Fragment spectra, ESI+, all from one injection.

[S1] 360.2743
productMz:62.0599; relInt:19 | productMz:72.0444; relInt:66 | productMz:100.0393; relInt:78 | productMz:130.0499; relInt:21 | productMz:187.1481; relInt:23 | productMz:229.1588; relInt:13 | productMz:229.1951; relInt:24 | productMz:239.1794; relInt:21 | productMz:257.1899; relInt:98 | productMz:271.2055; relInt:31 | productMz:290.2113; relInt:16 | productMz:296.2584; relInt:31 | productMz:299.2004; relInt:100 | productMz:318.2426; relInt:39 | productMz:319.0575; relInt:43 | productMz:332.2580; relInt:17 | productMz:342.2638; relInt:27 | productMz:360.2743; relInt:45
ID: Likely formula C19H37NO5 ([M+H]+, ion C19H38NO5+). Estimated probability 0.95. tR 11.3 min.
Assigned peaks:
- 62.0599 = C2H8NO+
- 72.0444 = C3H6NO+
- 100.0393 = C4H6NO2+
- 130.0499 = C5H8NO3+
- 187.1481 = C14H19+
- 229.1588 = C16H21O+
- 229.1951 = C17H25+
- 257.1899 = C18H25O+
- 271.2055 = C19H27O+ (H11NO4 lost)
- 290.2113 = C18H28NO2+ (CH10O3 lost)
- 296.2584 = C18H34NO2+ (CH2O2 + H2O lost)
- 342.2638 = C19H36NO4+ (H2O lost)
- 360.2743 = precursor

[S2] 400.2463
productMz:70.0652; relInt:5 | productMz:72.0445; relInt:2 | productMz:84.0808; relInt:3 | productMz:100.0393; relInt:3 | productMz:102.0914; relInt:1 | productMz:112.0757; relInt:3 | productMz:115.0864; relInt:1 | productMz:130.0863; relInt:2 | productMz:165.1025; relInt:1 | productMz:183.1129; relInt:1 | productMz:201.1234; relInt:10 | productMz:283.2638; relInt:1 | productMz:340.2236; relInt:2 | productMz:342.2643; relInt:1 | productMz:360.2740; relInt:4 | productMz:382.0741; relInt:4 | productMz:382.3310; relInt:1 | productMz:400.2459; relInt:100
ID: Tentative composition C22H35NNaO4+. This ion alone may not settle the call. tR 11.3 min.

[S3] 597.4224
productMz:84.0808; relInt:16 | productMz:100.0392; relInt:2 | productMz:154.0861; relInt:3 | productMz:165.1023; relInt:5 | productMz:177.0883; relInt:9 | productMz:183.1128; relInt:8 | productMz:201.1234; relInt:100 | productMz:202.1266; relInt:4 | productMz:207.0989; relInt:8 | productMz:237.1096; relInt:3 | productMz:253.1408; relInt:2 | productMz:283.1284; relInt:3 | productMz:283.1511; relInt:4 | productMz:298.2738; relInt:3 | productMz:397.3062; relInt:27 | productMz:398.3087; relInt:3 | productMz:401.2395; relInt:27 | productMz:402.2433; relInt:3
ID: Tentative composition C31H57N4O7+. Estimated probability 0.51. tR 11.4 min.
Assigned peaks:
- 84.0808 = C5H10N+
- 165.1023 = C9H13N2O+
- 183.1128 = C9H15N2O2+
- 201.1234 = C9H17N2O3+
- 397.3062 = C22H41N2O4+
- 401.2395 = C18H33N4O6+

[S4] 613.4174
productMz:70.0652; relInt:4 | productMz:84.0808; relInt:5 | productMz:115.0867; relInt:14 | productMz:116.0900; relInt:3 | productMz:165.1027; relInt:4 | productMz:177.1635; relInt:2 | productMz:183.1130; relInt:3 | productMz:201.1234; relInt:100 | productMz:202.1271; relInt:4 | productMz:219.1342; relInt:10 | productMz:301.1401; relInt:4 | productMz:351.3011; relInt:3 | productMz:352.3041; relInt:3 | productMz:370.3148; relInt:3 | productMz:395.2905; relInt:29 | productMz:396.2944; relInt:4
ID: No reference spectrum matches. Formula: undetermined. Fragments with one fitting formula: 115.0867 C5H11N2O+, 84.0808 C5H10N+. tR 11.4 min.

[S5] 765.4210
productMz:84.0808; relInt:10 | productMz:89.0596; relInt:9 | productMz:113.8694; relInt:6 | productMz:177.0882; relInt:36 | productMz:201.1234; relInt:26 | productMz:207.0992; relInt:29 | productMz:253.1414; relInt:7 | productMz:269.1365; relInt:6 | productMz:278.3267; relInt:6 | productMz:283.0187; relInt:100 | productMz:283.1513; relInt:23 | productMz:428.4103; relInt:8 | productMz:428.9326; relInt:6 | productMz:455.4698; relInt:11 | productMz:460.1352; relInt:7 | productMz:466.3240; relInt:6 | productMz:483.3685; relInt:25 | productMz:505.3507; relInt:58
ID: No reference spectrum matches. Formula: undetermined. Fragments with one fitting formula: 89.0596 C4H9O2+, 84.0808 C5H10N+. tR 11.4 min.

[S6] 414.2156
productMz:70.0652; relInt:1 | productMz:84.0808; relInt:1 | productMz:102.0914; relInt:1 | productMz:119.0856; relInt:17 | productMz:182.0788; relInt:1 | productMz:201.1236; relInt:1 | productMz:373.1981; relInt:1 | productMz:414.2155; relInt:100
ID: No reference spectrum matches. Ranked ion formulas (unconfirmed): C17H36NO8S+, score 0.26. Fragments with one fitting formula: 119.0856 C9H11+, 84.0808 C5H10N+. tR 11.5 min.

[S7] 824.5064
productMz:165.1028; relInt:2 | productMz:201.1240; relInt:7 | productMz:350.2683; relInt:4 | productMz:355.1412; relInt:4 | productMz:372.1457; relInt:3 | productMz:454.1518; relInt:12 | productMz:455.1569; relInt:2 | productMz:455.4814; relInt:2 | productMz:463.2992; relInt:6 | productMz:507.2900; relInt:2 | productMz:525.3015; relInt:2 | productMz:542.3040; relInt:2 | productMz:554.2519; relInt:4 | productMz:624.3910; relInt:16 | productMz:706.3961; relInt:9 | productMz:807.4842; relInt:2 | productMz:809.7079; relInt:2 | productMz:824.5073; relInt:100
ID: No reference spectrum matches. Formula: undetermined. Fragments with one fitting formula: 165.1028 C9H13N2O+. tR 11.5 min.

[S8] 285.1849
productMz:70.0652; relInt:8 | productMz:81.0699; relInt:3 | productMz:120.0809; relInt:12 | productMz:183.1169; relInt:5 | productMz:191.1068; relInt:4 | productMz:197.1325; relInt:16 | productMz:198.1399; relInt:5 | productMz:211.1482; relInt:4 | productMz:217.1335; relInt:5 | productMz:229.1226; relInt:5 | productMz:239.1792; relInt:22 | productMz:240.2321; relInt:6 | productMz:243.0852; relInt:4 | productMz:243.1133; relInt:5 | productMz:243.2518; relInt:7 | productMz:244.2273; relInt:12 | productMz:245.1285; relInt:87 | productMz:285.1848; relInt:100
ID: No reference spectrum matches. Formula: undetermined. Precursor loses CH2O2 to 239.1792. Fragments with one fitting formula: 120.0809 C8H10N+, 70.0652 C4H8N+. tR 11.6 min.

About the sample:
Sample origin: Micromonospora chokoriensis
Mass spectrometer: Q Exactive
Extract: Bligh and Dyer extraction, lower layer, methanol reconstituted
Medium: A1 agar
Method: Q Exactive
Title: Micromonospora DesFerrioxamines
